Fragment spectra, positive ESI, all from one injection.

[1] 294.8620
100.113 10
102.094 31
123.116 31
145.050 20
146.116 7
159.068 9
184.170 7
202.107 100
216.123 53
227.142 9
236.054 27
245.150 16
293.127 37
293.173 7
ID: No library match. No formula scored well. It comes off at 207 s.

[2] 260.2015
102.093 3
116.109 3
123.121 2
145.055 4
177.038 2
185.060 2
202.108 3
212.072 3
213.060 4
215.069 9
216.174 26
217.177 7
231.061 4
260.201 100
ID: The ion is C17H26NO+. This scan alone may not settle the call. It comes off at 219 s.

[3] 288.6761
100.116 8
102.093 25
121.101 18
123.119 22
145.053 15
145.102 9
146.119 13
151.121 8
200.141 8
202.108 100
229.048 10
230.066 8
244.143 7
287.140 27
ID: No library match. No formula scored well. It comes off at 209 s.

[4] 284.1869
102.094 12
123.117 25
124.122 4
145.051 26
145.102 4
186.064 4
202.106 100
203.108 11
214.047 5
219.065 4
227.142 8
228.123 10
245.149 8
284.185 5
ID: Best ion formula, uncertain: C15H26NO4+. This scan alone may not settle the call. It comes off at 216 s.
Peak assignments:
284.185: C15H26NO4+ (precursor)
228.123: C11H18NO4+ (C4H8 lost)
202.106: C9H16NO4+ (C6H10 lost)
145.102: C11H13+ (C4H13NO4 lost)
145.051: C9H7NO+•
123.117: C9H15+ (C6H11NO4 lost)

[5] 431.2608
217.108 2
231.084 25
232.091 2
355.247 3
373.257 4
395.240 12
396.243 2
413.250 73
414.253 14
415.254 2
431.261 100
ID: Likely formula C20H40O8 ([M+Na]+, ion C20H40NaO8+). This scan alone may not settle the call. It comes off at 232 s.
Peak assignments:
431.261: C20H40NaO8+ (precursor)
413.250: C20H38NaO7+ (H2O lost)
231.084: C8H16NaO6+

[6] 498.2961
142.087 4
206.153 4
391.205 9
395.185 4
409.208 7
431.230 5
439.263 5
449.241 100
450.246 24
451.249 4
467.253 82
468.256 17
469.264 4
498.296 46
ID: Best ion formula, uncertain: C28H40N3O5+. It comes off at 215 s.
Peak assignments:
498.296: C28H40N3O5+ (precursor)
467.253: C27H35N2O5+ (CH5N lost)
449.241: C27H33N2O4+ (CH7NO lost)
395.185: C24H27O5+ (C4H13N3 lost)
206.153: C13H20NO+
142.087: C7H12NO2+

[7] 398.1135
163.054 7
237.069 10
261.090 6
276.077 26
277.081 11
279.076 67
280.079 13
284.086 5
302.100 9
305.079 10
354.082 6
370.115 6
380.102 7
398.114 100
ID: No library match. No formula scored well. Mass differences fit H2O to 380.102. It comes off at 213 s.

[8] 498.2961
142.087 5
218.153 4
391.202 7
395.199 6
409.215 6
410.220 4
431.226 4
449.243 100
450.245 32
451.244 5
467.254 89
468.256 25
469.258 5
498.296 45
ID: Best ion formula, uncertain: C28H40N3O5+. It comes off at 216 s.
Peak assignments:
498.296: C28H40N3O5+ (precursor)
467.254: C27H35N2O5+ (CH5N lost)
449.243: C27H33N2O4+ (CH7NO lost)
218.153: C14H20NO+
142.087: C7H12NO2+

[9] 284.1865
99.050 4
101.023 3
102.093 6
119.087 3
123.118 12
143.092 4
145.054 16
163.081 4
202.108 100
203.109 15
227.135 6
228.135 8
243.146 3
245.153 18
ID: Best ion formula, uncertain: C15H26NO4+. This scan alone may not settle the call. It comes off at 219 s.
Peak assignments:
202.108: C9H16NO4+ (C6H10 lost)
123.118: C9H15+ (C6H11NO4 lost)

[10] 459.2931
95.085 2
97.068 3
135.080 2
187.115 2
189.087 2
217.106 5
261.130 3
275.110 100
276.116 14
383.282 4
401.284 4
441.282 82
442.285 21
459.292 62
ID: Likely formula C22H44O8 ([M+Na]+, ion C22H44NaO8+). It comes off at 295 s.
Peak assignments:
459.292: C22H44NaO8+ (precursor)
441.282: C22H42NaO7+ (H2O lost)
383.282: C22H39O5+ (H5NaO3 lost)
275.110: C10H20NaO7+ (C12H24O lost)

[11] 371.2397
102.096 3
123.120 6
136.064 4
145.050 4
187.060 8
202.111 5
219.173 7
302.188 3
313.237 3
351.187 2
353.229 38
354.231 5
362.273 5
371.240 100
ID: Best ion formula, uncertain: C18H36NaO6+. It comes off at 289 s.
Peak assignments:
371.240: C18H36NaO6+ (precursor)
353.229: C18H34NaO5+ (H2O lost)
313.237: C18H33O4+ (H3NaO2 lost)
219.173: C13H24NaO+ (C5H12O5 lost)
145.050: C6H9O4+

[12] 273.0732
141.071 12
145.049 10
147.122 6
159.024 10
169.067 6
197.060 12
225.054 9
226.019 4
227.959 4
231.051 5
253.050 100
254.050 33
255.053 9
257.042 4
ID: The ion is C13H14NaO5+. Another ion of the same compound would help confirm this. It comes off at 274 s.

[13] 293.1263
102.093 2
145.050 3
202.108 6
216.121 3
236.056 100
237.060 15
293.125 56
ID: Likely Quinolactacin A, CCC(C)C1N=C(O)c2c1n(C)c1ccccc1c2=O (C16H18N2O2, [M+Na]+). It comes off at 201 s.
Peak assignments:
293.125: C16H18N2NaO2+ (precursor)
236.056: C12H9N2NaO2+•
Possible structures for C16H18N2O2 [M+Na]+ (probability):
Quinolactacin A, CCC(C)C1N=C(O)c2c1n(C)c1ccccc1c2=O, p=0.74
Quinolactacin E, CC(C)CC1NC(=O)c2c1n(C)c1ccccc1c2=O, p=0.04
not listed, p=0.22

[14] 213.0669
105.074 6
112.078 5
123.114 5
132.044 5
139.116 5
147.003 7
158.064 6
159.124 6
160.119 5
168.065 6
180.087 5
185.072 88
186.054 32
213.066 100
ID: Likely 2-Amino-3H-phenoxazin-3-one, Nc1cc2nc3ccccc3oc-2cc1=O (C12H8N2O2, [M+H]+). Likely class: Benzoxazines. This scan alone may not settle the call. It comes off at 236 s.
Peak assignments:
213.066: C12H9N2O2+ (precursor)
185.072: C11H9N2O+ (CO lost)
132.044: C8H6NO+ (C4H3NO lost)
Possible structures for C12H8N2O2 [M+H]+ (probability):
2-Amino-3H-phenoxazin-3-one, Nc1cc2nc3ccccc3oc-2cc1=O, p=0.85
not listed, p=0.15

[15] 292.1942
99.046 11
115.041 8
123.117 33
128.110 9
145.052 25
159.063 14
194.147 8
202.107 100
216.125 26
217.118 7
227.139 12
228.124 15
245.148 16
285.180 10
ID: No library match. No formula scored well. It comes off at 269 s.

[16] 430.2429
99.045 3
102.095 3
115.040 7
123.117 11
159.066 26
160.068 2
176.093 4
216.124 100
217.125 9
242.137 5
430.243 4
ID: Likely COC(=O)CCC(=O)OCCN1C(C)(C)CC(OC(=O)CCC(=O)OC)CC1(C)C (C21H35NO8, [M+H]+). Likely class: Carboxylic acids and derivatives. It comes off at 192 s.
Peak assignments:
430.243: C21H36NO8+ (precursor)
216.124: C10H18NO4+
159.066: C7H11O4+ (*CCOC(=O)CCC(=O)OC)
123.117: C9H15+
115.040: C5H7O3+ (*C(=O)CCC(=O)OC)
Possible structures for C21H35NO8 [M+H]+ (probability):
COC(=O)CCC(=O)OCCN1C(C)(C)CC(OC(=O)CCC(=O)OC)CC1(C)C, p=0.78
not listed, p=0.22

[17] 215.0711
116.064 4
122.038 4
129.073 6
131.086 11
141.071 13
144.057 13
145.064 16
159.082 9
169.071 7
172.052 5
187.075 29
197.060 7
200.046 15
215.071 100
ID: The ion is C13H11O3+. This scan alone may not settle the call. It comes off at 242 s.
Peak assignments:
215.071: C13H11O3+ (precursor)
200.046: C12H8O3+•
197.060: C13H9O2+ (H2O lost)
187.075: C12H11O2+ (CO lost)
172.052: C11H8O2+•
145.064: C10H9O+ (C3H2O2 lost)
144.057: C10H8O+•
131.086: C10H11+ (C3O3 lost)
Possible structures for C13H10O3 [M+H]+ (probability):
4,5'-Dimethylangelicin, Cc1cc2c(ccc3c(C)cc(=O)oc32)o1, p=0.06
4,4'-Dimethylangelicin, Cc1cc(=O)oc2c1ccc1occ(C)c12, p=0.04
1,7-dimethylpyrano[3,4-b][1]benzofuran-3-one, Cc1ccc2c(c1)oc1c(C)oc(=O)cc12, p=0.03
10-methyl-8H-pyrano[3,2-g]chromen-2-one, Cc1c2c(cc3ccc(=O)oc13)C=CCO2, p=0.03
not listed, p=0.84

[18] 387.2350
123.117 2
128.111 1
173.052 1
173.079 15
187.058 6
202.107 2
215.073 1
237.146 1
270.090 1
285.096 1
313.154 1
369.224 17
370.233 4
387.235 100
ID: Likely formula C18H36O7 ([M+Na]+, ion C18H36NaO7+). Likely class: Fatty Acyls. This scan alone may not settle the call. It comes off at 227 s.
Peak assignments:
387.235: C18H36NaO7+ (precursor)
369.224: C18H34NaO6+ (H2O lost)
237.146: C12H22NaO3+ (C6H14O4 lost)
187.058: C6H12NaO5+
173.079: C6H14NaO4+
123.117: C9H15+
Possible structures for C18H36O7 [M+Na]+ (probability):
[(2R,3R,4R,5S)-2,3,4,5,6-pentahydroxyhexyl] dodecanoate, CCCCCCCCCCCC(=O)OCC(O)C(O)C(O)C(O)CO, p=0.14
CCCCCCCCCCCC(=O)OC(CO)C(O)C(O)C(O)CO, p=0.13
CCCCCCCCCCCC(=O)OC(C(O)CO)C(O)C(O)CO, p=0.05
not listed, p=0.68

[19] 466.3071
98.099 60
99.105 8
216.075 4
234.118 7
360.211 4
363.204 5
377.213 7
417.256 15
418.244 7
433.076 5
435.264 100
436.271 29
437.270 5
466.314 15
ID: Likely formula C28H39N3O3 ([M+H]+, ion C28H40N3O3+). It comes off at 240 s.
Peak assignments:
436.271: C27H36N2O3+•
435.264: C27H35N2O3+ (CH5N lost)
417.256: C27H33N2O2+ (CH7NO lost)
377.213: C25H29O3+ (C3H11N3 lost)
Possible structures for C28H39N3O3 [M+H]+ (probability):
Deoxycitrinadin B, CNC12CN3C(C)CCCC3CC1C(C)(C)C1(C2)C(=O)Nc2c(C(=O)C3OC3(C)C)cccc21, p=0.51
CNC12CN3C(C)CC(O)CC3CC1(O)C(C)(C)C1(C2)C(=O)Nc2c(C#CC(C)C)cccc21, p=0.04
not listed, p=0.45

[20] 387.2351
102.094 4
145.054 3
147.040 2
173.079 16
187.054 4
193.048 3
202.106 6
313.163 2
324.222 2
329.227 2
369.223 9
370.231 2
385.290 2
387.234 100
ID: Likely formula C18H36O7 ([M+Na]+, ion C18H36NaO7+). This scan alone may not settle the call. It comes off at 230 s.
Peak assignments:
387.234: C18H36NaO7+ (precursor)
369.223: C18H34NaO6+ (H2O lost)
313.163: C14H26NaO6+ (C4H10O lost)
173.079: C6H14NaO4+
Possible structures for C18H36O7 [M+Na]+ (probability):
[(2R,3R,4R,5S)-2,3,4,5,6-pentahydroxyhexyl] dodecanoate, CCCCCCCCCCCC(=O)OCC(O)C(O)C(O)C(O)CO, p=0.27
CCCCCCCCCCCC(=O)OC(CO)C(O)C(O)C(O)CO, p=0.15
CCCCCCCCCCCC(=O)OC(C(O)CO)C(O)C(O)CO, p=0.07
not listed, p=0.51

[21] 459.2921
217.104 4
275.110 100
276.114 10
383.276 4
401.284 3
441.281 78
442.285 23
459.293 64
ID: Likely formula C22H44O8 ([M+Na]+, ion C22H44NaO8+). It comes off at 293 s.
Peak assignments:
459.293: C22H44NaO8+ (precursor)
441.281: C22H42NaO7+ (H2O lost)
383.276: C20H40NaO5+ (C2H4O3 lost)
275.110: C10H20NaO7+ (C12H24O lost)

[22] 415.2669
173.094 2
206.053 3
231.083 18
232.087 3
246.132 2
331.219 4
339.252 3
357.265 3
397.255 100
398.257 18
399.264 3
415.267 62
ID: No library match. No formula scored well. Mass differences fit H2O to 397.255. It comes off at 293 s.

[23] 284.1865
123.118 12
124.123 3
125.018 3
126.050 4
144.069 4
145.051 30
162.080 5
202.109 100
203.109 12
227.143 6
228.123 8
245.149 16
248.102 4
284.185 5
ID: Best ion formula, uncertain: C15H26NO4+. This scan alone may not settle the call. It comes off at 222 s.
Peak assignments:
284.185: C15H26NO4+ (precursor)
228.123: C11H18NO4+ (C4H8 lost)
202.109: C9H16NO4+ (C6H10 lost)
145.051: C6H9O4+ (C9H17N lost)
123.118: C9H15+ (C6H11NO4 lost)

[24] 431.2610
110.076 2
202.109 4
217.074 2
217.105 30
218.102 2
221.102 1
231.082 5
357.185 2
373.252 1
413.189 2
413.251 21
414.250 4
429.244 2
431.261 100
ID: Likely formula C20H40O8 ([M+Na]+, ion C20H40NaO8+). This scan alone may not settle the call. It comes off at 229 s.
Peak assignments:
431.261: C20H40NaO8+ (precursor)
413.251: C20H38NaO7+ (H2O lost)
231.082: C8H16NaO6+
221.102: C9H17O6+
217.105: C8H18NaO5+

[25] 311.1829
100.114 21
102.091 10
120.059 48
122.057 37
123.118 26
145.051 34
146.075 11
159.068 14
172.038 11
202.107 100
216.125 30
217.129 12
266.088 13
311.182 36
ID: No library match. No formula scored well. Small ions: 123.118 C9H15+. It comes off at 200 s.

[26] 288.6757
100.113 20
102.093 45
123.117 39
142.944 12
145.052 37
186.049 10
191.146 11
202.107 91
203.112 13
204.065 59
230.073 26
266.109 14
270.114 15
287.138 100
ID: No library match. No formula scored well. It comes off at 207 s.

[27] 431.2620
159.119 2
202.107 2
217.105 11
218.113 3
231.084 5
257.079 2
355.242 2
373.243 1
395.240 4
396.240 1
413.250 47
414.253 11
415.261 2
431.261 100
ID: Likely formula C20H40O8 ([M+Na]+, ion C20H40NaO8+). This scan alone may not settle the call. It comes off at 231 s.
Peak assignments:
431.261: C20H40NaO8+ (precursor)
413.250: C20H38NaO7+ (H2O lost)
231.084: C8H16NaO6+
217.105: C8H18NaO5+

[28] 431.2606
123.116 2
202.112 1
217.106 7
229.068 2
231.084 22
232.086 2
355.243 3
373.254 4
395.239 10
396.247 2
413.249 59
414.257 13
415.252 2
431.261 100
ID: Likely formula C20H40O8 ([M+Na]+, ion C20H40NaO8+). This scan alone may not settle the call. It comes off at 233 s.
Peak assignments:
431.261: C20H40NaO8+ (precursor)
413.249: C20H38NaO7+ (H2O lost)
373.254: C18H38NaO6+ (C2H2O2 lost)
231.084: C8H16NaO6+

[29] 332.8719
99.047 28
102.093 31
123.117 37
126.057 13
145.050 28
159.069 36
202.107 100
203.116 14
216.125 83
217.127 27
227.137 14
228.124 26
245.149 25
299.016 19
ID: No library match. No formula scored well. Small ions: 123.117 C9H15+. It comes off at 239 s.

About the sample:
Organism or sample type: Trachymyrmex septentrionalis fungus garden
MS platform: maXis
Run details: material: ant trash material; method: C18 reversed phase, ESI positive, maXis Q-TOF; extract: dichloromethane:methanol 2:1
Title: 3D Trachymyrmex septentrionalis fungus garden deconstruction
